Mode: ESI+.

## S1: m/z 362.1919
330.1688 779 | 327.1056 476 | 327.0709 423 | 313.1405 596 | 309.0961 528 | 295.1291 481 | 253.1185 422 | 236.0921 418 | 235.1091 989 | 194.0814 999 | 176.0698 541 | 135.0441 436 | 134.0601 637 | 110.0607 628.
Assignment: Low-mass fragments fit 134.0601 C8H8NO+, 110.0607 C6H8NO+. No confident formula. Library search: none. Observed at 89 s.

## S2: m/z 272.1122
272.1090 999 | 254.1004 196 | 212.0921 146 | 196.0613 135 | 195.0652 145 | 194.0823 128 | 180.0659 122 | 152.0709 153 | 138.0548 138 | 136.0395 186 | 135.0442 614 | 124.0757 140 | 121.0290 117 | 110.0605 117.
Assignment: Precursor loses C2H4O2 to 212.0921, C6H10O5 to 110.0605. Low-mass fragments fit 152.0709 C8H10NO2+, 124.0757 C7H10NO+, 110.0605 C6H8NO+. No confident formula. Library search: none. Observed at 101 s.

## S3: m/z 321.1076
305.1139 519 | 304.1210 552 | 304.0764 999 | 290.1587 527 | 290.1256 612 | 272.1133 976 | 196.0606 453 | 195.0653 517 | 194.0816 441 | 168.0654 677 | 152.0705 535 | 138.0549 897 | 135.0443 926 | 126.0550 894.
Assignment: Low-mass fragments fit 138.0549 C7H8NO2+, 126.0550 C6H8NO2+. No confident formula. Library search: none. Observed at 106 s.

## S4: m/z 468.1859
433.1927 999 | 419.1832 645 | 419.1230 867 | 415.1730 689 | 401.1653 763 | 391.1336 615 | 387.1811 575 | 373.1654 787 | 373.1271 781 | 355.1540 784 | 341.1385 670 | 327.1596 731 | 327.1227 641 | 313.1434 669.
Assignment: Likely formula C22H26O10 ([M+NH4]+, ion C22H30NO10+). Observed at 406 s.

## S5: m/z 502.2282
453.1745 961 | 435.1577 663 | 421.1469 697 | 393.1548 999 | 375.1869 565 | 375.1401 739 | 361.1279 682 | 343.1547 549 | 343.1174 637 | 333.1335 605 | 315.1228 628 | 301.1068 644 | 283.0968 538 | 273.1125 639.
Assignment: Reads as calcium adduct ion (CaC18H39N4O8Na+). Observed at 502 s.

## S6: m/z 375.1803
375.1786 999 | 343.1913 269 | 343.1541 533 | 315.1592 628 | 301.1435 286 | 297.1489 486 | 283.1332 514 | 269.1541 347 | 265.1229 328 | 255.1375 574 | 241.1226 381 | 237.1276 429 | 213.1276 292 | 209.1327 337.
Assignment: Precursor loses C6H10O5 to 213.1276. No confident formula. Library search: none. Observed at 576 s.

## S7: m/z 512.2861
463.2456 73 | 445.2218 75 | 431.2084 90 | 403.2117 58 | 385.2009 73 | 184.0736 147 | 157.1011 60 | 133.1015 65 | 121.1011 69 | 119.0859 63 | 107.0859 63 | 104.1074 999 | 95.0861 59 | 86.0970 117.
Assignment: Low-mass fragments fit 157.1011 C12H13+, 133.1015 C10H13+, 121.1011 C9H13+, 119.0859 C9H11+, 107.0859 C8H11+, 104.1074 C5H14NO+, 95.0861 C7H11+, 86.0970 C5H12N+. Often a marker: 104.1074 (choline); isomers are possible. Candidate ion formulas, none certain: C26H42NO9+ (88% of fragment height). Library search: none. Observed at 610 s.

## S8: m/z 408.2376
391.2119 298 (C22H31O6+ (loss of NH3)) | 359.1847 999 | 341.1747 327 (C21H25O4+ (loss of CH9NO2)) | 331.1903 643 (C20H27O4+ (loss of C2H7NO2)) | 327.1590 587 (C20H23O4+ (loss of C2H11NO2)) | 313.1800 451 (C20H25O3+ (loss of C2H9NO3)) | 299.1634 817 | 285.1485 416 | 281.1539 346 (C19H21O2+ (loss of C3H13NO4)) | 271.1695 428 (C18H23O2+ (loss of C4H11NO4)) | 267.1384 429 | 257.1538 339 (C17H21O2+ (loss of C5H13NO4)) | 239.1427 440 | 225.1273 319.
Assignment: Likely formula C22H30O6 ([M+NH4]+, ion C22H34NO6+). Observed at 612 s.
Ranked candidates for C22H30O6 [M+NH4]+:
  COC(=O)C(=CC1=C(C(=O)OC)C23CCCC(C)(C)C2CC1OC3=O)C(C)C 10%
  none of these 90%

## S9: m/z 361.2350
361.2369 465 (precursor) | 329.1755 130 | 312.1661 67 | 301.1806 100 | 287.1651 71 | 284.1717 79 | 283.1704 79 | 269.1545 111 | 251.1430 71 | 223.1480 67 (C17H19+ (loss of C3H15NaO4)) | 164.0788 872 | 163.0753 999 (C10H11O2+ (loss of C10H23NaO2)) | 106.0372 318 | 105.0339 678 (C7H5O+).
Assignment: Tentatively CC(C)(C)CC(C)(C)c1ccc(OCCOCCOCCO)cc1 (C20H34O4, [M+Na]+). Another ion of the same compound would help confirm this. Observed at 625 s.

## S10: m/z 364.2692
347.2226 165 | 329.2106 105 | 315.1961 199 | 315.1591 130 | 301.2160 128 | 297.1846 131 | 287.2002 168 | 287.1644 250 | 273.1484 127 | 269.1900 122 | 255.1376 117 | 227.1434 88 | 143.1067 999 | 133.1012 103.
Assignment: Likely formula C18H34O6 ([M+NH4]+, ion C18H38NO6+). Some main peaks are unassigned, so the spectrum may be mixed. Observed at 628 s.

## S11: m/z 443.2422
443.2465 999 (precursor) | 411.2154 225 | 383.2203 204 | 351.1959 188 (C23H27O3+ (loss of C3H8O3)) | 331.1304 170 | 159.1167 165 (C12H15+) | 147.1170 158 (C11H15+) | 133.1012 186 (C10H13+) | 119.0856 221 (C9H11+) | 109.0651 164 (C7H9O+) | 107.0858 244 (C8H11+) | 105.0704 160 (C8H9+) | 95.0862 273 (C7H11+) | 81.0705 175 (C6H9+).
Assignment: Tentative composition C26H35O6+. Observed at 632 s.

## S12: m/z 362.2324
345.2069 172 (C21H29O4+ (loss of NH3)) | 313.1788 495 | 285.1844 999 | 281.1536 275 (C19H21O2+ (loss of C2H11NO2)) | 271.1691 419 (C18H23O2+ (loss of C3H9NO2)) | 253.1587 505 (C18H21O+ (loss of C3H11NO3)) | 239.1433 260 | 231.1383 91 (C15H19O2+ (loss of C6H13NO2)) | 229.1231 123 (C15H17O2+ (loss of C6H15NO2)) | 225.1638 326 (C17H21+ (loss of C4H11NO4)) | 211.1479 349 (C16H19+ (loss of C5H13NO4)) | 197.1322 135 (C15H17+ (loss of C6H15NO4)) | 171.1171 193 (C13H15+ (loss of C8H17NO4)) | 115.0391 221 (C5H7O3+).
Assignment: Likely formula C21H28O4 ([M+NH4]+, ion C21H32NO4+). Observed at 633 s.

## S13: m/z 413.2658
413.2655 999 (precursor) | 402.0282 44 | 354.1310 45 | 313.8219 37 | 301.1415 280 (C16H22NaO4+ (loss of C8H16)) | 189.0158 108 (C8H6NaO4+) | 81.0700 34 (C6H9+).
Assignment: Tentatively Dioctyl Phthalate, CCCCCCCCOC(=O)c1ccccc1C(=O)OCCCCCCCC or a related isomer (C24H38O4, [M+Na]+). Class: Benzene and substituted derivatives. Observed at 708 s.
Ranked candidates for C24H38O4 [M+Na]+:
  Dioctyl Phthalate, CCCCCCCCOC(=O)c1ccccc1C(=O)OCCCCCCCC 56%
  Diisooctyl phthalate, CC(C)CCCCCOC(=O)c1ccccc1C(=O)OCCCCCC(C)C 13%
  none of these 31%

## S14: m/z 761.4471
761.4547 47 (precursor) | 551.2502 95 (C23H44NaO11S+) | 535.4335 999 | 507.6742 34 | 325.2350 220 (C17H34NaO4+) | 270.3099 34 | 162.2024 37 | 158.8446 36 | 123.1167 33 | 95.0861 33 | 92.9334 30 | 81.0704 34 | 79.9888 28 | 78.0444 34.
Assignment: Probably SQDG 28:0, C37H70O12S, as [M+Na]+. Observed at 709 s.

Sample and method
Source given for the study: environmental samples
MS platform: Q Exactive
Study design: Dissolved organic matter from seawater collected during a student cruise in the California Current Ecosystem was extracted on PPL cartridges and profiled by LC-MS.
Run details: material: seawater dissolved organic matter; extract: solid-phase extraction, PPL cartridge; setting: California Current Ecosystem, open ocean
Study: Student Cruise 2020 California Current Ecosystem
Tags: DOM, Ocean, CCE
